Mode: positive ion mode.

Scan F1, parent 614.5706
- MINOR [up to 20%]: 97.065 [C6H9O+],107.086 [C8H11+],109.101 [C8H13+],111.081 [C7H11O+],111.117 [C8H15+],123.117 [C9H15+],125.096 [C8H13O+],139.112 [C9H15O+],143.107 [C8H15O2+],151.148 [C11H19+],153.127 [C10H17O+],163.148 [C12H19+],167.143 [C11H19O+],177.164 [C13H21+],181.159 [C12H21O+],185.154 [C11H21O2+],191.180 [C14H23+],213.185 [C13H25O2+],248.245,298.282
- MAJOR [over 20%]: 57.070 [C4H9+],69.070 [C5H9+],71.086 [C5H11+],81.070 [C6H9+],83.086 [C6H11+],85.101 [C6H13+],95.086 [C7H11+],97.101 [C7H13+],121.101 [C9H13+],135.117 [C10H15+],149.133 [C11H17+],247.242 [C18H31+],265.253 [C18H33O+],266.256,283.263 [C18H35O2+],297.279 [C19H37O2+]
Annotation: Tentatively (18-methoxy-18-oxooctadecan-7-yl) 12-hydroxyoctadecanoate, CCCCCCC(O)CCCCCCCCCCC(=O)OC(CCCCCC)CCCCCCCCCCC(=O)OC or a related isomer (C37H72O5, [M+NH4]+). It comes off at 480 s.
Ranked candidates for C37H72O5 [M+NH4]+: (18-methoxy-18-oxooctadecan-7-yl) 12-hydroxyoctadecanoate, CCCCCCC(O)CCCCCCCCCCC(=O)OC(CCCCCC)CCCCCCCCCCC(=O)OC, p=0.20; none of these, p=0.80

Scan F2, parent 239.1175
- MINOR [up to 20%]: 55.055 [C4H7+],57.070 [C4H9+],58.066 [C3H8N+],60.045 [C2H6NO+],69.045 [C3H5N2+],73.029,80.050 [C5H6N+],83.086,85.101,89.060,90.977,97.101,111.117,118.065 [C8H8N+],121.101,123.081 [C8H11O+],125.133,133.086,135.117,148.071,160.076 [C10H10NO+ (C5H5N lost)],181.195,185.084 [C12H11NO+•],195.123,197.071 [C12H9N2O+ (C3H6 lost)],198.009,198.092 [C13H12NO+ (C2H3N lost)],198.222,211.123 [C14H15N2+ (CO lost)],221.165,224.094 [C14H12N2O+•],225.102 [C14H13N2O+ (CH2 lost)]
- MAJOR [over 20%]: 69.070 [C5H9+],146.060 [C9H8NO+ (C6H7N lost)],147.068 [C9H9NO+•],239.118 [C15H15N2O+ (precursor)]
Annotation: Ion formula probably C15H15N2O+. This scan alone may not settle the call. It comes off at 495 s.

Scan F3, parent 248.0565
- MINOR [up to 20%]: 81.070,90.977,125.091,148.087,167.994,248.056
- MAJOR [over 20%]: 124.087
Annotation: Formula: undetermined. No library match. It comes off at 497 s.

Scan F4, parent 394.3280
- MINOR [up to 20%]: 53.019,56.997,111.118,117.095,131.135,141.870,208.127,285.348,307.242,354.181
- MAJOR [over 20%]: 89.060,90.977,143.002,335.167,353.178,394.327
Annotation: By mass alone: 111.118 C8H15+, 89.060 C4H9O2+, 56.997 C2HO2+. Formula: undetermined. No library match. It comes off at 338 s.

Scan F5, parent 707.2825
- MINOR [up to 20%]: 95.096,98.101,109.876,146.127,147.855,152.964,523.447,622.389,642.487,661.663
- MAJOR [over 20%]: 365.136 [C20H22NaO5+],366.140
Annotation: Tentatively Di(propylene glycol) dibenzoate, CC(COCC(C)OC(=O)c1ccccc1)OC(=O)c1ccccc1 (C20H22O5, [2M+Na]+). Another ion of the same compound would help confirm this. It comes off at 339 s.

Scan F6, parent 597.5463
- MINOR [up to 20%]: 55.055 [C4H7+],93.070 [C7H9+],97.065 [C6H9O+],107.086 [C8H11+],109.101 [C8H13+],111.081 [C7H11O+],111.117 [C8H15+],123.117 [C9H15+],125.096 [C8H13O+],137.133 [C10H17+],139.112 [C9H15O+],143.107 [C8H15O2+],149.133 [C11H17+],151.148 [C11H19+],153.128 [C10H17O+],163.148 [C12H19+],167.143 [C11H19O+],181.159 [C12H21O+],185.154 [C11H21O2+],248.245,266.256,298.282
- MAJOR [over 20%]: 57.070 [C4H9+],69.070 [C5H9+],71.086 [C5H11+],81.070 [C6H9+],83.086 [C6H11+],85.101 [C6H13+],95.085 [C7H11+],97.101 [C7H13+],121.101 [C9H13+],135.117 [C10H15+],247.242 [C18H31+],265.253 [C18H33O+],283.263 [C18H35O2+],297.279 [C19H37O2+]
Annotation: Ion C37H73O5+, likely [M+H]+ of C37H72O5; structure open. It comes off at 479 s.
Ranked candidates for C37H72O5 [M+H]+: (18-methoxy-18-oxooctadecan-7-yl) 12-hydroxyoctadecanoate, CCCCCCC(O)CCCCCCCCCCC(=O)OC(CCCCCC)CCCCCCCCCCC(=O)OC, p=0.26; none of these, p=0.74

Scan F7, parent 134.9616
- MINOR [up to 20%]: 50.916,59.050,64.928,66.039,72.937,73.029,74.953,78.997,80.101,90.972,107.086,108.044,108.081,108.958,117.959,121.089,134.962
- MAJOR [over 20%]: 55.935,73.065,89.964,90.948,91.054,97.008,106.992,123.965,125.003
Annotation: Probably not a sample metabolite as such: iron adduct ion, FeCH5NO3+. It comes off at 544 s.

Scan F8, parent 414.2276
- MINOR [up to 20%]: 64.978,74.097,89.060,91.892,107.086 [C8H11+],120.089,135.081 [C9H11O+],175.111 [C12H15O+],210.907
- MAJOR [over 20%]: 90.977,119.086 [C9H11+]
Annotation: Ion C24H32NO5+, likely [M+NH4]+ of C24H28O5; structure open. It comes off at 341 s.

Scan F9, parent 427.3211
- MINOR [up to 20%]: 65.074,69.070 [C5H9+],83.086 [C6H11+],87.062,87.120,91.890,95.086 [C7H11+],109.101 [C8H13+],111.946,113.981,117.866,123.118 [C9H15+],125.149,135.117 [C10H15+],137.133 [C10H17+],221.195,243.175 [C17H23O+],259.206 [C18H27O+],289.179 [C18H25O3+],325.327,339.268 [C24H35O+ (C4H8O2 lost)],340.083,341.279,346.762,409.311 [C28H41O2+ (H2O lost)]
- MAJOR [over 20%]: 340.276 [C24H36O+•],381.316 [C27H41O+ (CH2O2 lost)],382.319,427.321 [C28H43O3+ (precursor)]
Annotation: Ion C28H43O3+, likely [M+H]+ of C28H42O3; structure open. It comes off at 404 s.
Ranked candidates for C28H42O3 [M+H]+: 3-dehydro-4-carboxyzymosterol, CC(C)=CCCC(C)C1CCC2C3=C(CCC21C)C1(C)CCC(=O)C(C(=O)O)C1CC3, p=0.29; none of these, p=0.71

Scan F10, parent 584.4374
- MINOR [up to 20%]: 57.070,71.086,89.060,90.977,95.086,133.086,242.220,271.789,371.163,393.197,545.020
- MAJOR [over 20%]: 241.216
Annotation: By mass alone: 133.086 C6H13O3+, 95.086 C7H11+, 89.060 C4H9O2+, 57.070 C4H9+. Tentative formulas, best first: C29H62NO10+, score 0.48. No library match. It comes off at 349 s.

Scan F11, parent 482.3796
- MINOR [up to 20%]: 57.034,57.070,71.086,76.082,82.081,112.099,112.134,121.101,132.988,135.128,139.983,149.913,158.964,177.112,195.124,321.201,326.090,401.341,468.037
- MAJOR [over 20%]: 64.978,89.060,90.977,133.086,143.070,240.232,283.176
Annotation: By mass alone: 143.070 C7H11O3+, 133.086 C6H13O3+, 121.101 C9H13+, 89.060 C4H9O2+, 71.086 C5H11+, 57.070 C4H9+, 57.034 C3H5O+. Formula: undetermined. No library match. It comes off at 404 s.

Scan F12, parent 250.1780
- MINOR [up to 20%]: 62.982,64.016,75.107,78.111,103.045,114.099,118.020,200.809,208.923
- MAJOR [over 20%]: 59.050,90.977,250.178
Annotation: Ion formula probably C13H25NNaO2+. Another ion of the same compound would help confirm this. It comes off at 417 s.

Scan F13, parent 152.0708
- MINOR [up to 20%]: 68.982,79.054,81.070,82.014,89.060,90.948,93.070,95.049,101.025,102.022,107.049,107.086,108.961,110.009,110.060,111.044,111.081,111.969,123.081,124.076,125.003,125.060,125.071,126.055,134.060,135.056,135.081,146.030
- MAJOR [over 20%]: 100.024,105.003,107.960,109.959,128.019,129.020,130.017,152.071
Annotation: Ion C8H10NO2+, likely [M+H]+ of C8H9NO2; structure open. Much of the strong signal is not assigned to this ion. It comes off at 539 s.

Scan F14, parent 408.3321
- MINOR [up to 20%]: 57.070 [C4H9+],69.070 [C5H9+],71.086 [C5H11+],73.029 [C3H5O2+],85.101 [C6H13+],90.063,107.070 [C4H11O3+],149.024,151.097 [C6H15O4+],177.112,363.311 [C20H43O5+ (CH3NO lost)]
- MAJOR [over 20%]: 89.060,133.086,195.123 [C8H19O5+]
Annotation: Tentatively 2-[2-[2-(2-dodecoxyethoxy)ethoxy]ethoxy]ethyl formate, CCCCCCCCCCCCOCCOCCOCCOCCOC=O or a related isomer (C21H42O6, [M+NH4]+). Class: Carboxylic acids and derivatives. It comes off at 398 s.
Ranked candidates for C21H42O6 [M+NH4]+: 2-[2-[2-(2-dodecoxyethoxy)ethoxy]ethoxy]ethyl formate, CCCCCCCCCCCCOCCOCCOCCOCCOC=O, p=0.68; none of these, p=0.32

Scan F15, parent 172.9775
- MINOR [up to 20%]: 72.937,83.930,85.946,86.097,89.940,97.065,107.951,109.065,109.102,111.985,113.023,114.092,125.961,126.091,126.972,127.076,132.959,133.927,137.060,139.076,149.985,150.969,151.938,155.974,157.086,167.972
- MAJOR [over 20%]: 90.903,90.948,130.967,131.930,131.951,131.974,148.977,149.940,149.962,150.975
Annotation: Reads as inorganic or metal-containing ion. It comes off at 530 s.

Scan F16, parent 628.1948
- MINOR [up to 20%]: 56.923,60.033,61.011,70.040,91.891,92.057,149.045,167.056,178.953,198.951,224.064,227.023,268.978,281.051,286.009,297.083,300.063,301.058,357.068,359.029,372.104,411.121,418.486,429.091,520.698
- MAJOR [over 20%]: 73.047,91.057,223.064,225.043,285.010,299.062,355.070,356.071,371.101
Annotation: Reads as siloxane background ion. It comes off at 440 s.

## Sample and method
Sample origin: Homo sapiens
Mass spectrometer: Q Exactive
Study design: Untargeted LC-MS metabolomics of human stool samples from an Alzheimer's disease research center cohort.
Material: stool
Data set: U19 Stanford ADRC Samples
